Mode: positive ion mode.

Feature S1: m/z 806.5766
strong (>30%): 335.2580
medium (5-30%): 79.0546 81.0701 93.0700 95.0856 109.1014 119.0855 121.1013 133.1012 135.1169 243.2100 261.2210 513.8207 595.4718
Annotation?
Small ions: 135.1169 C10H15+, 133.1012 C10H13+, 121.1013 C9H13+, 119.0855 C9H11+, 109.1014 C8H13+, 95.0856 C7H11+, 93.0700 C7H9+, 81.0701 C6H9+. No confident formula. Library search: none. tR 368 s.

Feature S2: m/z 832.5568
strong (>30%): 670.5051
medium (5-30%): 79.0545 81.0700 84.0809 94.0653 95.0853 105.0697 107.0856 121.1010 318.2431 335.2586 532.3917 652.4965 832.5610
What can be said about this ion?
Losses from the precursor: C6H10O5 to 670.5051. Small ions: 121.1010 C9H13+, 107.0856 C8H11+, 105.0697 C8H9+, 95.0853 C7H11+, 94.0653 C6H8N+, 84.0809 C5H10N+, 81.0700 C6H9+, 79.0545 C6H7+. No confident formula. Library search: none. tR 368 s.

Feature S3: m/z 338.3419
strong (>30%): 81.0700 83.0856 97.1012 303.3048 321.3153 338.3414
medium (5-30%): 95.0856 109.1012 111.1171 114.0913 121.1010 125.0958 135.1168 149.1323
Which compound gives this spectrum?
Losses from the precursor: NH3 to 321.3153, H2O + NH3 to 303.3048. Tentatively the lipid FA 22:1 amide (C22H43NO, [M+H]+). tR 371 s.

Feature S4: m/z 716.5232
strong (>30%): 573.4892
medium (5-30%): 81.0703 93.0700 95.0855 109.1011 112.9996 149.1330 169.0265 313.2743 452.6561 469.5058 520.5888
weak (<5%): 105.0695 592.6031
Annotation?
C39H75NO8P+; most likely C39H71O8P as [M+NH4]+. No structure assigned. Likely class: Glycerophospholipids. tR 382 s.
Chance of each structure for C39H71O8P [M+NH4]+: CCC=CCC=CCC=CCCCCCCCC(=O)OC(COC(=O)CCCCCCCCCCCCCCC)COP(=O)(O)OCC 30% | CCC=CCC=CCC=CCCCCCCCCCC(=O)OC(COC(=O)CCCCCCCCCCCCC)COP(=O)(O)OCC 5% | CCC=CCC=CCC=CCCCCCCCC(=O)OCC(COP(=O)(O)OCC)OC(=O)CCCCCCCCCCCCCCC (in silico) 4% | something else 61%

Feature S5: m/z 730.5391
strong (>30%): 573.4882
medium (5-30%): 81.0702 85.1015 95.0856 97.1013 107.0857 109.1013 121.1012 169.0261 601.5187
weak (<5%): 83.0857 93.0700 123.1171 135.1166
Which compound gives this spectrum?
Tentative composition C40H77NO8P+. tR 390 s.

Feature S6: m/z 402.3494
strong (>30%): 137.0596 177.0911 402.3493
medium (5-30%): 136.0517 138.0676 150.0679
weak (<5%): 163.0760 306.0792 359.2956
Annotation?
Tentative formulas, best first: C23H49NO2P+, score 0.08. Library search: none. tR 391 s.

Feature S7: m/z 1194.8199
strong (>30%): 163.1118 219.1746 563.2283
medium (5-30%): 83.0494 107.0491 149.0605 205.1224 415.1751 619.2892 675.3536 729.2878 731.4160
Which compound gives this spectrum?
Likely Antioxidant 1010, CC(C)(C)c1cc(CCC(=O)OCC(COC(=O)CCc2cc(C(C)(C)C)c(O)c(C(C)(C)C)c2)(COC(=O)CCc2cc(C(C)(C)C)c(O)c(C(C)(C)C)c2)COC(=O)CCc2cc(C(C)(C)C)c(O)c(C(C)(C)C)c2)cc(C(C)(C)C)c1O (C73H108O12, [M+NH4]+). tR 398 s.
Chance of each structure for C73H108O12 [M+NH4]+: Antioxidant 1010, CC(C)(C)c1cc(CCC(=O)OCC(COC(=O)CCc2cc(C(C)(C)C)c(O)c(C(C)(C)C)c2)(COC(=O)CCc2cc(C(C)(C)C)c(O)c(C(C)(C)C)c2)COC(=O)CCc2cc(C(C)(C)C)c(O)c(C(C)(C)C)c2)cc(C(C)(C)C)c1O 85% | something else 15%

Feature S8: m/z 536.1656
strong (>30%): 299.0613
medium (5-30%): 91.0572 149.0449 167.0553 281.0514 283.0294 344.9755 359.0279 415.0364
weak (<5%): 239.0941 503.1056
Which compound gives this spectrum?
Likely siloxane background ion. tR 403 s.

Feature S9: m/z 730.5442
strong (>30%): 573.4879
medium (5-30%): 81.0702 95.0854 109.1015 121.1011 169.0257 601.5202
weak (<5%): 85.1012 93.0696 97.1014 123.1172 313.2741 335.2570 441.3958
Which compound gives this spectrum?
Small ions: 121.1011 C9H13+, 109.1015 C8H13+, 95.0854 C7H11+, 81.0702 C6H9+. Tentative formulas, best first: C40H76NO10+, score 0.23. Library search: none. tR 413 s.

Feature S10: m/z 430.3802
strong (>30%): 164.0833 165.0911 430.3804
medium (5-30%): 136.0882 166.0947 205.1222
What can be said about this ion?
No confident formula. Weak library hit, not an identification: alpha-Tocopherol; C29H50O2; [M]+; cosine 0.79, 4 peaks. tR 415 s.

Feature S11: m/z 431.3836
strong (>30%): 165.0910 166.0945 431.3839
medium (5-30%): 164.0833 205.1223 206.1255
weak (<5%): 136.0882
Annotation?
Tentative formulas, best first: C24H51N2O4+, score 0.34. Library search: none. tR 419 s.

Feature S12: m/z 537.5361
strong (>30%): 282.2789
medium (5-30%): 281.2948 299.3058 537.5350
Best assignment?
[M+H]+ of C34H68N2O2; probably N-[2-(hexadecanoylamino)ethyl]hexadecanamide, CCCCCCCCCCCCCCCC(=O)NCCNC(=O)CCCCCCCCCCCCCCC or a near isomer. Likely class: Fatty Acyls. tR 429 s.
Chance of each structure for C34H68N2O2 [M+H]+: N-[2-(hexadecanoylamino)ethyl]hexadecanamide, CCCCCCCCCCCCCCCC(=O)NCCNC(=O)CCCCCCCCCCCCCCC 73% | 2-hexyl-N-[2-(2-hexyldecanoylamino)ethyl]decanamide, CCCCCCCCC(CCCCCC)C(=O)NCCNC(=O)C(CCCCCC)CCCCCCCC 4% | something else 23%

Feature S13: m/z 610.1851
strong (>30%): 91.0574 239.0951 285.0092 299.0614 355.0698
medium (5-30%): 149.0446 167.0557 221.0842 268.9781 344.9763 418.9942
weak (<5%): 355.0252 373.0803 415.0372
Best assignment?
Likely siloxane background ion. tR 438 s.

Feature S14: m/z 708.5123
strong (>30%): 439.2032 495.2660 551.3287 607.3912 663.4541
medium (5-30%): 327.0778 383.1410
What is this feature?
Losses from the precursor: C2H7N to 663.4541. Tentative formulas, best first: C44H71NO4P+, score 0.12. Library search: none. tR 453 s.

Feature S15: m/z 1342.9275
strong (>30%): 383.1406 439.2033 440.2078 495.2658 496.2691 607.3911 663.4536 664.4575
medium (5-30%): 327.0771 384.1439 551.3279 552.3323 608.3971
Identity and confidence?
Tentative composition C84H130NO8P2+. This ion alone may not settle the call. tR 454 s.

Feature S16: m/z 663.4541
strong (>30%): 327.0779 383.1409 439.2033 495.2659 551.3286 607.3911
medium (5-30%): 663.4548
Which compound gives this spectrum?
Losses from the precursor: C4H8 to 607.3911. Tentative formulas, best first: C42H64O4P+, score 0.54; C44H59N2O3+, score 0.11. If right, neutral C42H63O4P, [M+H]+. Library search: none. tR 457 s.

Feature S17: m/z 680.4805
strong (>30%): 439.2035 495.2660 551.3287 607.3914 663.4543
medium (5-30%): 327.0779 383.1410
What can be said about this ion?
Losses from the precursor: NH3 to 663.4543. Likely Tris(2,4-di-tert-butylphenyl)phosphate, CC(C)(C)c1ccc(OP(=O)(Oc2ccc(C(C)(C)C)cc2C(C)(C)C)Oc2ccc(C(C)(C)C)cc2C(C)(C)C)c(C(C)(C)C)c1 (C42H63O4P, [M+NH4]+). Likely class: Organic phosphoric acids and derivatives. tR 457 s.
Chance of each structure for C42H63O4P [M+NH4]+: Tris(2,4-di-tert-butylphenyl)phosphate, CC(C)(C)c1ccc(OP(=O)(Oc2ccc(C(C)(C)C)cc2C(C)(C)C)Oc2ccc(C(C)(C)C)cc2C(C)(C)C)c(C(C)(C)C)c1 84% | something else 16%

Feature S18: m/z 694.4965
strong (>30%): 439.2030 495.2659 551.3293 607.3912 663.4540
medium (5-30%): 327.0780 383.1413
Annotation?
Losses from the precursor: CH5N to 663.4540. Tentative formulas, best first: C43H69NO4P+, score 0.16. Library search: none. tR 457 s.

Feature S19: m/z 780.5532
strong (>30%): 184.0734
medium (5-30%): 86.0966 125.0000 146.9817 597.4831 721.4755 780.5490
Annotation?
Likely the lipid PC 36:5 (C44H78NO8P, [M+H]+). tR 460 s.

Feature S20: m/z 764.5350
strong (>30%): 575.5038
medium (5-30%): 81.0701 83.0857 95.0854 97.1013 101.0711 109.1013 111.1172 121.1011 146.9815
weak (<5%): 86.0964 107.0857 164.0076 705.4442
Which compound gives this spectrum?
Tentative composition C40H77NO10P+. tR 461 s.

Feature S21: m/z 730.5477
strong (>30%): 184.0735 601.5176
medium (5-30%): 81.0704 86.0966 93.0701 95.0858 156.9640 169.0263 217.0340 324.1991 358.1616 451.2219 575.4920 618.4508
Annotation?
Small ions: 95.0858 C7H11+, 93.0701 C7H9+, 86.0966 C5H12N+, 81.0704 C6H9+. No confident formula. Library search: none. tR 462 s.

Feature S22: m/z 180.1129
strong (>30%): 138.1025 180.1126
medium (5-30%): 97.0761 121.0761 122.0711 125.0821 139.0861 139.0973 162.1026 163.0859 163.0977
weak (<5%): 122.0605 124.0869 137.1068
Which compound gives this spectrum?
Losses from the precursor: NH3 to 163.0859, H2O to 162.1026, C2H2O to 138.1025, HNCO to 137.1068. C9H14N3O+; most likely C9H13N3O as [M+H]+. No structure assigned. tR 462 s.

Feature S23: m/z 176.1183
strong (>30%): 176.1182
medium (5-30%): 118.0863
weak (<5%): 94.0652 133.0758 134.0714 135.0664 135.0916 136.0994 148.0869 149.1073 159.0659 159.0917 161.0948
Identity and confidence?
Losses from the precursor: NH3 to 159.0917. Ion formula C10H14N3+; adduct and structure open. tR 463 s.

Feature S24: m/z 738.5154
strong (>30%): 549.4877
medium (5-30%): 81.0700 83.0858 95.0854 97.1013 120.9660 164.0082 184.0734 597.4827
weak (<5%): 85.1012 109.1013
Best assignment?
Small ions: 97.1013 C7H13+, 95.0854 C7H11+, 83.0858 C6H11+, 81.0700 C6H9+. No confident formula. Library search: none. tR 463 s.

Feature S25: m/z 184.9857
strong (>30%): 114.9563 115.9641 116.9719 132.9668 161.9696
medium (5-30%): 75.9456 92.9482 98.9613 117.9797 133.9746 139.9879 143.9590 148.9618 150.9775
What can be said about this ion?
Likely inorganic or metal-containing ion. tR 463 s.

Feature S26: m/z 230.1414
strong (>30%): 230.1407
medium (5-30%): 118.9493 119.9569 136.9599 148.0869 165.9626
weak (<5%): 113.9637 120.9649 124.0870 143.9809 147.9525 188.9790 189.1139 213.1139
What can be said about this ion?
Losses from the precursor: NH3 to 213.1139. Tentative composition C12H16N5+. A better scan would help confirm this. tR 464 s.

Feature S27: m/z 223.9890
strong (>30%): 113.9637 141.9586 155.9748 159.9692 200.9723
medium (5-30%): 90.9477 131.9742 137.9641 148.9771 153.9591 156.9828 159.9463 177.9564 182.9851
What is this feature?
Likely inorganic or metal-containing ion. tR 464 s.

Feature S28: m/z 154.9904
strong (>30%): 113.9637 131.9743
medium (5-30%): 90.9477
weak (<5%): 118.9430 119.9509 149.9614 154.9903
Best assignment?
Likely inorganic or metal-containing ion. tR 465 s.

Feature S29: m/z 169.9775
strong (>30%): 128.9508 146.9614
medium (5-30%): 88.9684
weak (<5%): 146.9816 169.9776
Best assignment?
Likely inorganic or metal-containing ion. tR 465 s.

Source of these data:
Species: Cucumis melo
Mass spectrometer: Q Exactive
Treatment: Pseudomonas 1606
Material: stem 1
Project: bacterized plants
